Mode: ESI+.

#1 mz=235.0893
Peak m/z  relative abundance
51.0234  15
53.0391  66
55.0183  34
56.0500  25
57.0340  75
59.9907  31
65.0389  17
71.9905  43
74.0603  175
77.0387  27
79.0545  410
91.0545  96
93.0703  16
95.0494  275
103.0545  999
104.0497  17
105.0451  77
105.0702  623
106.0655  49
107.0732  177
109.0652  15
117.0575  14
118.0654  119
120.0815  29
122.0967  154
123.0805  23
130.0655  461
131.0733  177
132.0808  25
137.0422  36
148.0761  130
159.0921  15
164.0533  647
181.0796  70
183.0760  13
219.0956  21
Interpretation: Ion C12H15N2OS+, likely [M+H]+ of C12H14N2OS; structure open. Likely class: Benzene and substituted derivatives. A better scan would help confirm this. Confidence 0.91. Elutes at 1.0 min. Collision energy 53.
Fragment ions: 53.0391: C4H5+; 57.0340: C3H5O+; 71.9905: C2H2NS+; 74.0603: C3H8NO+; 79.0545: C6H7+; 91.0545: C7H7+; 95.0494: C6H7O+; 103.0545: C8H7+; 105.0451: C6H5N2+; 105.0702: C8H9+; 106.0655: C7H8N+; 118.0654: C8H8N+; 122.0967: C8H12N+; 130.0655: C9H8N+; 131.0733: C9H9N+•; 148.0761: C9H10NO+; 164.0533: C9H10NS+; 181.0796: C9H13N2S+
Candidates for C12H14N2OS [M+H]+, with the chance of each: 2-(2,6-dimethylphenyl)imino-1,3-thiazinan-4-one, Cc1cccc(C)c1N=C1NC(=O)CCS1: 44%; 2-(2,4-dimethylphenyl)imino-1,3-thiazinan-4-one, Cc1ccc(N=C2NC(=O)CCS2)c(C)c1: 12%; none of these: 44%

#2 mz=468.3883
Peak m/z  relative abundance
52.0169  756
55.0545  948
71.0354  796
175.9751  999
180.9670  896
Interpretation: Best ion formula, uncertain: C24H54NO7+. A better scan would help confirm this. Elutes at 1.0 min. Collision energy 53.

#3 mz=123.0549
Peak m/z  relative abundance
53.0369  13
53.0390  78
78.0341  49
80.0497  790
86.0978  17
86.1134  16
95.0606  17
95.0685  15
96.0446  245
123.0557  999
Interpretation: Likely Nicotinamide, NC(=O)c1cccnc1 (C6H6N2O, [M+H]+). Likely class: Pyridines and derivatives. Confidence 0.88. Elutes at 1.3 min. Collision energy 53.
Fragment ions: 53.0390: C4H5+; 78.0341: C5H4N+; 80.0497: C5H6N+; 96.0446: C5H6NO+; 123.0557: precursor
Candidates for C6H6N2O [M+H]+, with the chance of each: Nicotinamide, NC(=O)c1cccnc1: 88%; none of these: 12%

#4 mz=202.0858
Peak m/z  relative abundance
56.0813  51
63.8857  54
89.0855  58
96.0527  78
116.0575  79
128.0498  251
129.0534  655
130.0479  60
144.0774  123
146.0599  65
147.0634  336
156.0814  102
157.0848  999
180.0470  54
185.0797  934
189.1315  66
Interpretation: Best ion formula, uncertain: C12H12NO2+. Some main peaks are unassigned, so the spectrum may be mixed. Elutes at 1.3 min. Collision energy 53.

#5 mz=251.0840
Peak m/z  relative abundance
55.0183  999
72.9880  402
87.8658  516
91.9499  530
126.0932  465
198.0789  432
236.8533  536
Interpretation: Best ion formula, uncertain: C12H15N2O2S+. A better scan would help confirm this. Some main peaks are unassigned, so the spectrum may be mixed. Elutes at 1.3 min. Collision energy 53.

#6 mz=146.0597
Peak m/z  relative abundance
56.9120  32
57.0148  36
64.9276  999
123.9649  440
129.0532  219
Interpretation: Best ion formula, uncertain: C9H8NO+. A better scan would help confirm this. Some main peaks are unassigned, so the spectrum may be mixed. Elutes at 1.3 min. Collision energy 53.

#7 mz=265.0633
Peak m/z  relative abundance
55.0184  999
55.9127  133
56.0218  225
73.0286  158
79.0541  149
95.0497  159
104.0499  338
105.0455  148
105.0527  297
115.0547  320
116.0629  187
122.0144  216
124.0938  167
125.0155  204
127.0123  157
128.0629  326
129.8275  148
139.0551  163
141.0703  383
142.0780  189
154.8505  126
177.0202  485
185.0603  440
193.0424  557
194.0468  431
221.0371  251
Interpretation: Ion C12H13N2O3S+, likely [M+H]+ of C12H12N2O3S; structure open. Likely class: Diazanaphthalenes. A better scan would help confirm this. Confidence 0.87. Elutes at 1.5 min. Collision energy 53.
Fragment ions: 55.0184: C3H3O+; 73.0286: C3H5O2+; 79.0541: C6H7+; 95.0497: C6H7O+; 104.0499: C7H6N+; 105.0455: C6H5N2+; 115.0547: C9H7+; 116.0629: C9H8+•; 128.0629: C10H8+•; 139.0551: C11H7+; 141.0703: C11H9+; 142.0780: C11H10+•; 185.0603: C12H9O2+

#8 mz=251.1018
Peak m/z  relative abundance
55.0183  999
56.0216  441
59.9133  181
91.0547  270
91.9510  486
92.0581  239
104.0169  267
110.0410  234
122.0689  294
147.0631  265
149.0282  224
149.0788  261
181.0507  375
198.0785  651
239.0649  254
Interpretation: [M+H]+ of C12H14N2O4; best candidate, uncertain: 2-acetamido-4-(2-aminophenyl)-4-oxobutanoic acid, CC(=O)NC(CC(=O)c1ccccc1N)C(=O)O. Likely class: Organooxygen compounds. A better scan would help confirm this. Confidence 0.65. The spectrum may be mixed. Elutes at 1.6 min. Collision energy 53.
Fragment ions: 55.0183: C3H3O+; 91.0547: C7H7+; 181.0507: C9H9O4+; 198.0785: C12H10N2O+•
Candidates for C12H14N2O4 [M+H]+, with the chance of each: 2-acetamido-4-(2-aminophenyl)-4-oxobutanoic acid, CC(=O)NC(CC(=O)c1ccccc1N)C(=O)O: 65%; none of these: 35%

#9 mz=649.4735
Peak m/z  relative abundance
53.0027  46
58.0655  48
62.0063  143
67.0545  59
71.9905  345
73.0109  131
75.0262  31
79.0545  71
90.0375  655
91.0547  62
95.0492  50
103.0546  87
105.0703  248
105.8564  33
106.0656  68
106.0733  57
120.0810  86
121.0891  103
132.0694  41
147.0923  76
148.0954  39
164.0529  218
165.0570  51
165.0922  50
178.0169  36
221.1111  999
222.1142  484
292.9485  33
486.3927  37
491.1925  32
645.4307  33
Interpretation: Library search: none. No formula scored well. Elutes at 1.9 min. Collision energy 53.

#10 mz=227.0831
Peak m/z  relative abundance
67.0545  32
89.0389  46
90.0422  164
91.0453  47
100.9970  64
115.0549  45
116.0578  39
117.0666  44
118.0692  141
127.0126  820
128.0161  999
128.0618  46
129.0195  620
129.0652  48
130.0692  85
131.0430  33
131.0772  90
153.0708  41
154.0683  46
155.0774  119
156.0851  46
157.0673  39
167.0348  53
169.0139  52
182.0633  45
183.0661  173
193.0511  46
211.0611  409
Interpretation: Likely iron adduct ion: FeC9H19N2O+. A better scan would help confirm this. Confidence 0.82. Elutes at 2.1 min. Collision energy 53.

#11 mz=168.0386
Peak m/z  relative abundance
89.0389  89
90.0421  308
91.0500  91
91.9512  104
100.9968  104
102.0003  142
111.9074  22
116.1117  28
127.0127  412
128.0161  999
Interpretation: Composition C9H9ClN+; not identified further. The selected precursor is its M+2 isotope peak. Elutes at 2.3 min. Collision energy 53.

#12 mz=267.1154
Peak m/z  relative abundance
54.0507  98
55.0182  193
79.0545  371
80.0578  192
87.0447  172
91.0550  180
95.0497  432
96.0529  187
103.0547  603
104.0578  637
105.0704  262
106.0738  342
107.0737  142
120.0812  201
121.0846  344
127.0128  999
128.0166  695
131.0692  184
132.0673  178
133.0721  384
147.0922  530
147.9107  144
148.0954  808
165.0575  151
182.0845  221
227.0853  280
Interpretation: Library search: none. No formula scored well. Elutes at 2.4 min. Collision energy 53.

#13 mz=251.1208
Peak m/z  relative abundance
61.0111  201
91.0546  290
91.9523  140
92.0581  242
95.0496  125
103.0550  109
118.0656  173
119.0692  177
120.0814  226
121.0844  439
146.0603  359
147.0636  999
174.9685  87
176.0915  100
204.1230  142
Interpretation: Composition C13H19N2OS+; not identified further. A better scan would help confirm this. Some main peaks are unassigned, so the spectrum may be mixed. Elutes at 2.6 min. Collision energy 53.

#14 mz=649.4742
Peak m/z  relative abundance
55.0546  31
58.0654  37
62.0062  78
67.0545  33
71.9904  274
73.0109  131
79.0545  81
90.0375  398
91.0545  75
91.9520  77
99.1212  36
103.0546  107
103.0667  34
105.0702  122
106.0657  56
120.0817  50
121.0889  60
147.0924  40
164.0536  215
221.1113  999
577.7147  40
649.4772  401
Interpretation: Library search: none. No formula scored well. Elutes at 2.6 min. Collision energy 53.

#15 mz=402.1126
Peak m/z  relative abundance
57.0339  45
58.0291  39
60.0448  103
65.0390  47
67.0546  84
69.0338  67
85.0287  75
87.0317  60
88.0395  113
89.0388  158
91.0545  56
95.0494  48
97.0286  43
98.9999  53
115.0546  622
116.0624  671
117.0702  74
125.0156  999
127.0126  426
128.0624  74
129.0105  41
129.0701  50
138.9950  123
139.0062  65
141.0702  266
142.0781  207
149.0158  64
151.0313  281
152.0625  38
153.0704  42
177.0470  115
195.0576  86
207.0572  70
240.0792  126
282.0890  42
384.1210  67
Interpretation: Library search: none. No formula scored well. The spectrum may be mixed. Elutes at 2.9 min. Collision energy 53.

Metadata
Sample origin: Rattus norvegicus
MS platform: Thermo Q Exactive Orbitrap
Treatment: vehicle (saline)
Health: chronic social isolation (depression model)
Material: serum
Time: 3 weeks treatment
Run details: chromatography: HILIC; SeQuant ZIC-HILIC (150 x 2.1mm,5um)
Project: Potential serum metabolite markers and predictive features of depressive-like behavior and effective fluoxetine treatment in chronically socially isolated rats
